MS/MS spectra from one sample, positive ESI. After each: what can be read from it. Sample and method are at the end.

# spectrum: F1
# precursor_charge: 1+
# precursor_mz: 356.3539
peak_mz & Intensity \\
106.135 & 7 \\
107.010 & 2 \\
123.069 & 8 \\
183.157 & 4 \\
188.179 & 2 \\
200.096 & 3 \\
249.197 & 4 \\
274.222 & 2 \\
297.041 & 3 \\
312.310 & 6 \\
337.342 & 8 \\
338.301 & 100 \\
Composition C22H46NO2+; not identified further. Some main peaks are unassigned, so the spectrum may be mixed. Eluted at 26.8 min.

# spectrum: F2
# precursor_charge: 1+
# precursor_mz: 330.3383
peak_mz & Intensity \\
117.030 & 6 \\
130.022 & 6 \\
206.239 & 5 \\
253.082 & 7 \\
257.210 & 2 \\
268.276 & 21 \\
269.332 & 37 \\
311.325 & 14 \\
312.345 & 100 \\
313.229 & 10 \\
Best ion formula, uncertain: C20H44NO2+. Some main peaks are unassigned, so the spectrum may be mixed. Eluted at 26.9 min.

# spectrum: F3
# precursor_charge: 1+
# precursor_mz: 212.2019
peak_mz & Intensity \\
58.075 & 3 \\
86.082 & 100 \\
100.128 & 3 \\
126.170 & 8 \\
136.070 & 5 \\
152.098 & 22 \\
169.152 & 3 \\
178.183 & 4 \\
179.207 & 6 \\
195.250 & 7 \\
Best ion formula, uncertain: C13H26NO+. Some main peaks are unassigned, so the spectrum may be mixed. Eluted at 26.9 min.

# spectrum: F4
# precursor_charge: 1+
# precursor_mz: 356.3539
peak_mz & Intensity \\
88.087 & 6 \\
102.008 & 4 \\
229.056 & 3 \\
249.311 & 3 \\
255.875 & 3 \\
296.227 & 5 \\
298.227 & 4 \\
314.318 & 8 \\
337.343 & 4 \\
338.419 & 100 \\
Composition C22H46NO2+; not identified further. This scan alone may not settle the call. Some main peaks are unassigned, so the spectrum may be mixed. Eluted at 26.9 min.

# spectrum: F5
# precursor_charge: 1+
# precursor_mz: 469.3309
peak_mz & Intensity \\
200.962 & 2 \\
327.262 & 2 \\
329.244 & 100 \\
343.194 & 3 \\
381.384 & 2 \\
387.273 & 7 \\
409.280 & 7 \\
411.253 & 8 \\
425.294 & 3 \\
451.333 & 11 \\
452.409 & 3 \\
Best ion formula, uncertain: C28H46NaO4+. This scan alone may not settle the call. Eluted at 26.9 min.

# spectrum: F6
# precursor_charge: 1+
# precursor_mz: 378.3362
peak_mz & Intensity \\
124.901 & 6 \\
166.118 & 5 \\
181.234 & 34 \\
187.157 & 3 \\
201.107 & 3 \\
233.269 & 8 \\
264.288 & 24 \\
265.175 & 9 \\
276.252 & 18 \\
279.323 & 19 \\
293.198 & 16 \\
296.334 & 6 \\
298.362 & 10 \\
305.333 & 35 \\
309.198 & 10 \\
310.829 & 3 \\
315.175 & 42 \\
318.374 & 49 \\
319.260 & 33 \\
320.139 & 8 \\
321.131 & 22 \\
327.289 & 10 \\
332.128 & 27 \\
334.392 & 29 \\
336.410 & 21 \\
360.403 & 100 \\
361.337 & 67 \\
Composition C22H45NNaO2+; not identified further. This ion alone may not settle the call. Some main peaks are unassigned, so the spectrum may be mixed. Eluted at 27.0 min.

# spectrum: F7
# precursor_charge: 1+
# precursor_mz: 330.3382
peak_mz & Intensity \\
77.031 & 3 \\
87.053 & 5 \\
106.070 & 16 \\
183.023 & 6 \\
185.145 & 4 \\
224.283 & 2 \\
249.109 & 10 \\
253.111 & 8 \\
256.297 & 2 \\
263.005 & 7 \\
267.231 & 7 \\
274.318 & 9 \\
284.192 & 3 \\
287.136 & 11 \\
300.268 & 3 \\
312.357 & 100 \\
Best ion formula, uncertain: C20H44NO2+. Some main peaks are unassigned, so the spectrum may be mixed. Eluted at 27.0 min.

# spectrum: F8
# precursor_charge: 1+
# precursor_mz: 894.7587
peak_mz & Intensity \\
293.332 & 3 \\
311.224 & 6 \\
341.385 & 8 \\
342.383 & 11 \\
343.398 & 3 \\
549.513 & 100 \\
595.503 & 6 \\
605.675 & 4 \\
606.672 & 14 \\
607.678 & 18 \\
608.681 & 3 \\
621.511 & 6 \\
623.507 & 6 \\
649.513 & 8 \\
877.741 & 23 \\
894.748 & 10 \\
Best ion formula, uncertain: C57H100NO6+. Eluted at 27.0 min.
Fragment ions: 623.507: C41H67O4+; 621.511: C38H69O6+; 607.678: C42H87O+; 311.224: C18H31O4+

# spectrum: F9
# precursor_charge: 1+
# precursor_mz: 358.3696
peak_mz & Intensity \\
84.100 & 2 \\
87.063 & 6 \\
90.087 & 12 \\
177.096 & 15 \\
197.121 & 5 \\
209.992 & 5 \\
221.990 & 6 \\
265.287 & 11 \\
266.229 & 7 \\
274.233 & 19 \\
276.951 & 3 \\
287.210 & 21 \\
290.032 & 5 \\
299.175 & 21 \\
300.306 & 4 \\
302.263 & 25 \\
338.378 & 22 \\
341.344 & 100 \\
Composition C22H48NO2+; not identified further. Eluted at 27.1 min.

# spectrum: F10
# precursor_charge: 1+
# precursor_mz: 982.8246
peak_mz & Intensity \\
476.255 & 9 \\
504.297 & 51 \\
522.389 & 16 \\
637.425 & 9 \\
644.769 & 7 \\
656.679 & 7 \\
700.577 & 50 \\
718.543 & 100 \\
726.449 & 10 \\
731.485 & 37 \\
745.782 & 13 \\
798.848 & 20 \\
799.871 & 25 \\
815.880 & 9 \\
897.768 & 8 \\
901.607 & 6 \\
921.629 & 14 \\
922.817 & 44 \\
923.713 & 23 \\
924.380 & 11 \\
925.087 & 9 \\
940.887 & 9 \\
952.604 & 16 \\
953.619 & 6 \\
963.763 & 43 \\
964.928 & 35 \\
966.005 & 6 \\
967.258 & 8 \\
Composition C58H113NO8P+; not identified further. This ion alone may not settle the call. Eluted at 27.1 min.

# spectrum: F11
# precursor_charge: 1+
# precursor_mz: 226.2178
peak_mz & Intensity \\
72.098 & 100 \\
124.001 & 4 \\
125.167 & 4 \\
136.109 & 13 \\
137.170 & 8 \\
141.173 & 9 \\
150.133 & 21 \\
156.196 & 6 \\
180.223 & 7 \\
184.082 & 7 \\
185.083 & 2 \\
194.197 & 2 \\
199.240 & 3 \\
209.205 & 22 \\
Best ion formula, uncertain: C14H28NO+. This scan alone may not settle the call. Some main peaks are unassigned, so the spectrum may be mixed. Eluted at 27.1 min.

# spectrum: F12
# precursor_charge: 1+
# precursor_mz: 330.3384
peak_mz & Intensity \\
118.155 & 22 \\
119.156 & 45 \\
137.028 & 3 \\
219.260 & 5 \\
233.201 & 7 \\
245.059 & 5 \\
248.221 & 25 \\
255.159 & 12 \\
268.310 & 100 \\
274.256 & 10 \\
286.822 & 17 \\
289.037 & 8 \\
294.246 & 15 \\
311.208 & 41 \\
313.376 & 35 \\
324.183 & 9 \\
Composition C20H44NO2+; not identified further. Some main peaks are unassigned, so the spectrum may be mixed. Eluted at 27.2 min.

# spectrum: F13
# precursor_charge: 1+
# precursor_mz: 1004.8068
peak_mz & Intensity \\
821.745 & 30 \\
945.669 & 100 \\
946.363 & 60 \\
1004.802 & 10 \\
Composition C58H112NNaO8P+; not identified further. This scan alone may not settle the call. Some main peaks are unassigned, so the spectrum may be mixed. Eluted at 27.2 min.

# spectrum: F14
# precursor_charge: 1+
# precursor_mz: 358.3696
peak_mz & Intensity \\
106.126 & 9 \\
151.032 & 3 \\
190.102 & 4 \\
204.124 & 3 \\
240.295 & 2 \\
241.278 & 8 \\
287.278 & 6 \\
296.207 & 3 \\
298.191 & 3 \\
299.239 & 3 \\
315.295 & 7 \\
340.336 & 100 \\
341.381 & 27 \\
[M+NH4]+ of C22H44O2; a weak lead is Butyl stearate, CCCCCCCCCCCCCCCCCC(=O)OCCCC or something close to it. Eluted at 27.2 min.
Ranked candidates for C22H44O2 [M+NH4]+: Butyl stearate, CCCCCCCCCCCCCCCCCC(=O)OCCCC (0.19); behenic-acid, CCCCCCCCCCCCCCCCCCCCCC(=O)O (0.09); Decyl laurate, CCCCCCCCCCCC(=O)OCCCCCCCCCC (0.04); dodecyl decanoate, CCCCCCCCCCCCOC(=O)CCCCCCCCC (0.04); hexadecyl hexanoate, CCCCCCCCCCCCCCCCOC(=O)CCCCC (0.03); something else (0.61)

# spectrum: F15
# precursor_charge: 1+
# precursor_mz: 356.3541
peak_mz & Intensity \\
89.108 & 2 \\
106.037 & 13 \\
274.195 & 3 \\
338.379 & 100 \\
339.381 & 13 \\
Composition C22H46NO2+; not identified further. Some main peaks are unassigned, so the spectrum may be mixed. Eluted at 27.2 min.

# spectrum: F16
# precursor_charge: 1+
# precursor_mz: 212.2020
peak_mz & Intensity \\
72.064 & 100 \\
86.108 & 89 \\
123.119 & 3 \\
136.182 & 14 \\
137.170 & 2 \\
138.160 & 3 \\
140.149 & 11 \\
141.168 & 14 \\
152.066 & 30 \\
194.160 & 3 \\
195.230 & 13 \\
Best ion formula, uncertain: C13H26NO+. This scan alone may not settle the call. Some main peaks are unassigned, so the spectrum may be mixed. Eluted at 27.3 min.

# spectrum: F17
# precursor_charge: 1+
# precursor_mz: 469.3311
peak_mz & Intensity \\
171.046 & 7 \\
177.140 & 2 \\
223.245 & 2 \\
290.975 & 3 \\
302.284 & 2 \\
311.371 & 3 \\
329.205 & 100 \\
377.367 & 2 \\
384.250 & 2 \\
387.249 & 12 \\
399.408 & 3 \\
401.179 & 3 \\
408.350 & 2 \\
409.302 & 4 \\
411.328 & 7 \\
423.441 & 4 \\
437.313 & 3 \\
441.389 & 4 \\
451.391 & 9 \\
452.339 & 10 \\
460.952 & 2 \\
Best ion formula, uncertain: C28H46NaO4+. This scan alone may not settle the call. Some main peaks are unassigned, so the spectrum may be mixed. Eluted at 27.3 min.

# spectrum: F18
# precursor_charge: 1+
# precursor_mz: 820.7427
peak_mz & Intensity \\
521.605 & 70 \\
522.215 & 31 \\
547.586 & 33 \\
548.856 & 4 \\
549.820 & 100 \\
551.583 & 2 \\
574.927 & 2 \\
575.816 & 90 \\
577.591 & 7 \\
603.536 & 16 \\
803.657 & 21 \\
Composition C51H98NO6+; not identified further. This scan alone may not settle the call. Some main peaks are unassigned, so the spectrum may be mixed. Eluted at 27.3 min.

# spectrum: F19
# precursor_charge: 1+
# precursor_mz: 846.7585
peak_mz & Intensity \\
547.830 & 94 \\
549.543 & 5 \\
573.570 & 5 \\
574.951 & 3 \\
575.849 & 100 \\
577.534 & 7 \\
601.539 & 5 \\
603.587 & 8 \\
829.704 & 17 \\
Composition C53H100NO6+; not identified further. This scan alone may not settle the call. Some main peaks are unassigned, so the spectrum may be mixed. Eluted at 27.3 min.

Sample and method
Sample origin: Homo sapiens
Instrument: LTQ Orbitrap Velos
Strain: HEK293T
Material: cells
Time: 48 h
Title: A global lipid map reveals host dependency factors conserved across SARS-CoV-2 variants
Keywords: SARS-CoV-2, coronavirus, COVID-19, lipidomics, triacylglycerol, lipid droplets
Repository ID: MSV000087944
